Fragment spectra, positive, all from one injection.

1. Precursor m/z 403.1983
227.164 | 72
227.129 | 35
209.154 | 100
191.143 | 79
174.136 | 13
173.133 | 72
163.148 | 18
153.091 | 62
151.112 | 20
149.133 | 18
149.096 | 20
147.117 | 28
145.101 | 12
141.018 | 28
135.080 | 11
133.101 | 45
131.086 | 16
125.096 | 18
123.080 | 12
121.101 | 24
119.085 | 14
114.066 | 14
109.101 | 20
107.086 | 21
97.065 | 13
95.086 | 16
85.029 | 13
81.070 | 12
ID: C19H31O9+; most likely C19H30O9 as [M+H]+. No structure assigned. Confidence 0.86. RT 2.5 min.
Annotated peaks: 227.164 C13H23O3+ | 227.129 C12H19O4+ | 209.154 C13H21O2+ | 191.143 C13H19O+ | 173.133 C13H17+ | 163.148 C12H19+ | 153.091 C9H13O2+ | 151.112 C10H15O+ | 149.133 C11H17+ | 149.096 C10H13O+ | 147.117 C11H15+ | 145.101 C11H13+ | 141.018 C6H5O4+ | 135.080 C9H11O+ | 133.101 C10H13+ | 131.086 C10H11+ | 125.096 C8H13O+ | 123.080 C8H11O+ | 121.101 C9H13+ | 119.085 C9H11+ | 109.101 C8H13+ | 107.086 C8H11+ | 97.065 C6H9O+ | 95.086 C7H11+ | 85.029 C4H5O2+ | 81.070 C6H9+

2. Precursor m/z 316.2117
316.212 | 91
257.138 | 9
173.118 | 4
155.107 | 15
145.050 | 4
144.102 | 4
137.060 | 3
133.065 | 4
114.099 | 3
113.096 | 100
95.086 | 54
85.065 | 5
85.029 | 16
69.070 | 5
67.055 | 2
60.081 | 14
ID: C16H30NO5+; most likely C16H29NO5 as [M+H]+. No structure assigned. Confidence 0.90. RT 2.6 min.
Annotated peaks: 316.212 C16H30NO5+ precursor | 257.138 C13H21O5+ | 155.107 C9H15O2+ | 145.050 C6H9O4+ | 144.102 C7H14NO2+ | 133.065 C9H9O+ | 113.096 C7H13O+ | 95.086 C7H11+ | 85.065 C5H9O+ | 85.029 C4H5O2+ | 69.070 C5H9+ | 60.081 C3H10N+

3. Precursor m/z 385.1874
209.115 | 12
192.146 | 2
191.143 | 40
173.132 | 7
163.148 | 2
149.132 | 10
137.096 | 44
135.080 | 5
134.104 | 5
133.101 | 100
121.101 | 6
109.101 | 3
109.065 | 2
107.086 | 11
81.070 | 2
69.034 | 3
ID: C19H29O8+; most likely C19H28O8 as [M+H]+. No structure assigned. This scan alone may not settle the call. Confidence 0.79. RT 2.6 min.
Possible structures for C19H28O8 [M+H]+ (probability): CC1=CC(=O)CC(C)(C)C1C=CC(C)OC1OC(C(=O)O)C(O)C(O)C1O (in silico), p=0.11 | other, p=0.89
Annotated peaks: 191.143 C13H19O+ | 173.132 C13H17+ | 149.132 C11H17+ | 137.096 C9H13O+ | 135.080 C9H11O+ | 133.101 C10H13+ | 121.101 C9H13+ | 107.086 C8H11+

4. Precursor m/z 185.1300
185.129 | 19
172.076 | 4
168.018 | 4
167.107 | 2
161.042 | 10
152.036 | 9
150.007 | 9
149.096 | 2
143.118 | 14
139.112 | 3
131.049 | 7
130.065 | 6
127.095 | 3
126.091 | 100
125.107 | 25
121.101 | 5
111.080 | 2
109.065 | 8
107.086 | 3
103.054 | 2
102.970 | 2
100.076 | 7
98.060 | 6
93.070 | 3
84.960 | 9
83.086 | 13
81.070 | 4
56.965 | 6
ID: Small ions: 125.107 C7H13N2+, 83.086 C6H11+. No confident formula. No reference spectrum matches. RT 2.6 min.

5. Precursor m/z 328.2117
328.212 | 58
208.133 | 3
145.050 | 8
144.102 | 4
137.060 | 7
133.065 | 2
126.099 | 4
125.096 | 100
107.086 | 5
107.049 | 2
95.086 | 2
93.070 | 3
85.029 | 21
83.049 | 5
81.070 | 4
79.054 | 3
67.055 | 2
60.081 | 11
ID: Ion formula probably C17H30NO5+. Confidence 0.66. RT 2.9 min.
Annotated peaks: 328.212 C17H30NO5+ precursor | 145.050 C6H9O4+ | 137.060 C8H9O2+ | 125.096 C8H13O+ | 107.086 C8H11+ | 85.029 C4H5O2+ | 83.049 C5H7O+ | 60.081 C3H10N+

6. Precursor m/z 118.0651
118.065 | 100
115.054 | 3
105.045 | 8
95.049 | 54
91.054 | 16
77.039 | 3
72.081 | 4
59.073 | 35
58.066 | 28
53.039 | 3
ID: The ion is C8H8N+. RT 3.0 min.

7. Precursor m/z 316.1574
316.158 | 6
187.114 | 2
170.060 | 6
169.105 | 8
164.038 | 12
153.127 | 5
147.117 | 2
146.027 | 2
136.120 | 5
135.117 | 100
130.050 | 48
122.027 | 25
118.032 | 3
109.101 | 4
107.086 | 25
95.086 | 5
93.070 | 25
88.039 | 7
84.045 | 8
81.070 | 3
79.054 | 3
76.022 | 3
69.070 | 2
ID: Ion formula probably C15H26NO4S+. This scan alone may not settle the call. Confidence 0.63. RT 3.0 min.
Annotated peaks: 316.158 C15H26NO4S+ precursor | 170.060 C11H8NO+ | 169.105 C10H17S+ | 164.038 C5H10NO3S+ | 153.127 C10H17O+ | 135.117 C10H15+ | 130.050 C5H8NO3+ | 122.027 C3H8NO2S+ | 109.101 C8H13+ | 107.086 C8H11+ | 95.086 C7H11+ | 93.070 C7H9+ | 88.039 C3H6NO2+ | 84.045 C4H6NO+

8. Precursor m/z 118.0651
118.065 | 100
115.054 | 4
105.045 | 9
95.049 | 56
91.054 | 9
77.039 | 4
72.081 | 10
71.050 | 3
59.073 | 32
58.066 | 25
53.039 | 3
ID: The ion is C8H8N+. RT 3.1 min.

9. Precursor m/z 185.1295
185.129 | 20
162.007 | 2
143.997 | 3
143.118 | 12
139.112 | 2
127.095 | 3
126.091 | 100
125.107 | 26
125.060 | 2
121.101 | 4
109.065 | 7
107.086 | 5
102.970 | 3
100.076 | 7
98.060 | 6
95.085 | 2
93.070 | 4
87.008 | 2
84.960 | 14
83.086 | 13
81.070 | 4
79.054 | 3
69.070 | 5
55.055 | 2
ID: C9H17N2O2+; most likely C9H16N2O2 as [M+H]+. No structure assigned. Confidence 0.80. RT 3.2 min.
Possible structures for C9H16N2O2 [M+H]+ (probability): N-[3-(2-oxopyrrolidin-1-yl)propyl]acetamide, CC(=O)NCCCN1CCCC1=O, p=0.35 | other, p=0.65
Annotated peaks: 185.129 C9H17N2O2+ precursor | 143.118 C7H15N2O+ | 126.091 C7H12NO+ | 125.107 C7H13N2+ | 109.065 C7H9O+ | 107.086 C8H11+ | 100.076 C5H10NO+ | 98.060 C5H8NO+ | 83.086 C6H11+ | 69.070 C5H9+

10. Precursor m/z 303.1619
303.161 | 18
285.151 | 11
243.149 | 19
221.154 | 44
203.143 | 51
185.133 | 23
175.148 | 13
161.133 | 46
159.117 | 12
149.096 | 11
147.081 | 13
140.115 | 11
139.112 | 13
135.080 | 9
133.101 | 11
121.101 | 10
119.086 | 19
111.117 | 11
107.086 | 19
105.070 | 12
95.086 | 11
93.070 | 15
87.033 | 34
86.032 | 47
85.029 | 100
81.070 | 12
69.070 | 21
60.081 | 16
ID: Losses from the precursor: H2O to 285.151. Small ions: 161.133 C12H17+, 159.117 C12H15+, 133.101 C10H13+, 121.101 C9H13+, 119.086 C9H11+, 111.117 C8H15+, 107.086 C8H11+, 105.070 C8H9+, 95.086 C7H11+, 93.070 C7H9+, 85.029 C4H5O2+, 81.070 C6H9+, 69.070 C5H9+, 60.081 C3H10N+. No confident formula. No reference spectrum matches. RT 3.2 min.

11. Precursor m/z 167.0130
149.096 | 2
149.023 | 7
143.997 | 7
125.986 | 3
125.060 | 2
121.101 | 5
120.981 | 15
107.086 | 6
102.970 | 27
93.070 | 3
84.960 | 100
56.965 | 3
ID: Reads as inorganic or metal-containing ion. Confidence 0.80. RT 3.3 min.

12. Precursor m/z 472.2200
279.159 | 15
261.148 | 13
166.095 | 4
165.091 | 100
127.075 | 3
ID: [M+NH4]+ of C22H30O10; probably alpha-CEHC glucuronide, Cc1c(C)c2c(c(C)c1OC1OC(C(=O)O)C(O)C(O)C1O)CCC(C)(CCC(=O)O)O2 or a near isomer. Class: Organooxygen compounds. Confidence 0.86. RT 3.3 min.
Possible structures for C22H30O10 [M+NH4]+ (probability): alpha-CEHC glucuronide, Cc1c(C)c2c(c(C)c1OC1OC(C(=O)O)C(O)C(O)C1O)CCC(C)(CCC(=O)O)O2, p=0.36 | other, p=0.64
Annotated peaks: 279.159 C16H23O4+ | 261.148 C16H21O3+ | 165.091 C10H13O2+

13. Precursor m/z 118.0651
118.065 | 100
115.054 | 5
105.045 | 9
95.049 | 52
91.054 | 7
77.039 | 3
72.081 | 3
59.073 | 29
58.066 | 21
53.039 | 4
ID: The ion is C8H8N+. RT 3.3 min.

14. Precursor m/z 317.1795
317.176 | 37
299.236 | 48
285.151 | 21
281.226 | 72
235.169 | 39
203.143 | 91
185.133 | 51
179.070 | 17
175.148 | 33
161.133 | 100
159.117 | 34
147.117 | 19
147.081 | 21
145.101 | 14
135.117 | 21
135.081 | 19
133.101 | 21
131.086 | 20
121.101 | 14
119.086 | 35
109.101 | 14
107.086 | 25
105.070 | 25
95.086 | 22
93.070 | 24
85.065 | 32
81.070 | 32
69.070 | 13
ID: Small ions: 161.133 C12H17+, 159.117 C12H15+, 147.117 C11H15+, 145.101 C11H13+, 135.117 C10H15+, 133.101 C10H13+, 131.086 C10H11+, 121.101 C9H13+, 119.086 C9H11+, 109.101 C8H13+, 107.086 C8H11+, 105.070 C8H9+, 95.086 C7H11+, 93.070 C7H9+, 85.065 C5H9O+, 81.070 C6H9+, 69.070 C5H9+. No confident formula. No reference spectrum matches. RT 3.4 min.

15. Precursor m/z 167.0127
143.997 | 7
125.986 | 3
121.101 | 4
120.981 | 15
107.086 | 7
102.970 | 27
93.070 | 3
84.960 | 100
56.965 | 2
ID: Reads as inorganic or metal-containing ion. Confidence 0.80. RT 3.5 min.

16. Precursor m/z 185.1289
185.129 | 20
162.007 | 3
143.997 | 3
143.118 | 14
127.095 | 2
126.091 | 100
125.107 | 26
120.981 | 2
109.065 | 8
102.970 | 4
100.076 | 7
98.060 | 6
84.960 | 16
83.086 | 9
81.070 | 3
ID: C9H17N2O2+; most likely C9H16N2O2 as [M+H]+. No structure assigned. Confidence 0.79. RT 3.5 min.
Possible structures for C9H16N2O2 [M+H]+ (probability): N-[3-(2-oxopyrrolidin-1-yl)propyl]acetamide, CC(=O)NCCCN1CCCC1=O, p=0.35 | other, p=0.65
Annotated peaks: 185.129 C9H17N2O2+ precursor | 143.118 C7H15N2O+ | 126.091 C7H12NO+ | 125.107 C7H13N2+ | 109.065 C7H9O+ | 100.076 C5H10NO+ | 98.060 C5H8NO+ | 83.086 C6H11+

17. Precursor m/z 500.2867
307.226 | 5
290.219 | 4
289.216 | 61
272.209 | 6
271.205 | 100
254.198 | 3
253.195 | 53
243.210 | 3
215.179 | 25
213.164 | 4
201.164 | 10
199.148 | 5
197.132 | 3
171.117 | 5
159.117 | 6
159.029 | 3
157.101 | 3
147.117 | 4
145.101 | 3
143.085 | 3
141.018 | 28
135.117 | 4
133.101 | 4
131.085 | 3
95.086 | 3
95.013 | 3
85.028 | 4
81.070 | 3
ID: Ion formula probably C25H42NO9+. The call may need more than this one scan. Confidence 0.62. RT 3.6 min.
Possible structures for C25H38O9 [M+NH4]+ (probability): 11-beta-hydroxyandrosterone-3-glucuronide, CC12CC(O)C3C(CCC4CC(OC5OC(C(=O)O)C(O)C(O)C5O)CCC43C)C1CCC2=O, p=0.15 | CC12CC(O)C3C(CCC4CC(OC(=O)C(O)C(O)C(O)C(O)C=O)CCC43C)C1CCC2=O, p=0.03 | other, p=0.82
Annotated peaks: 307.226 C19H31O3+ | 289.216 C19H29O2+ | 271.205 C19H27O+ | 253.195 C19H25+ | 215.179 C16H23+ | 201.164 C15H21+ | 199.148 C15H19+ | 171.117 C13H15+ | 159.117 C12H15+ | 141.018 C6H5O4+ | 135.117 C10H15+

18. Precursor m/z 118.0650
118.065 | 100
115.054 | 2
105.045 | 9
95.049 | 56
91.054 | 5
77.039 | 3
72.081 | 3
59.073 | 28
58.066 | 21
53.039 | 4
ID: The ion is C8H8N+. RT 3.7 min.

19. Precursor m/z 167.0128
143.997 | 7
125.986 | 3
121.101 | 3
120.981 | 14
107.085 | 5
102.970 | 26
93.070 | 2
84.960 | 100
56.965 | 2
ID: Reads as inorganic or metal-containing ion. Confidence 0.80. RT 3.8 min.

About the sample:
Organism: Homo sapiens
Acquired on: Q Exactive
Study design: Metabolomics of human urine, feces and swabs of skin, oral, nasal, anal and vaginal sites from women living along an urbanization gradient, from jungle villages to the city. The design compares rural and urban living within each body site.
Method: C18 positive ESI, Q Exactive
Clinical group: healthy
Extract: methanol
Material: urine
Study: Amerindians UrbanizationGradient
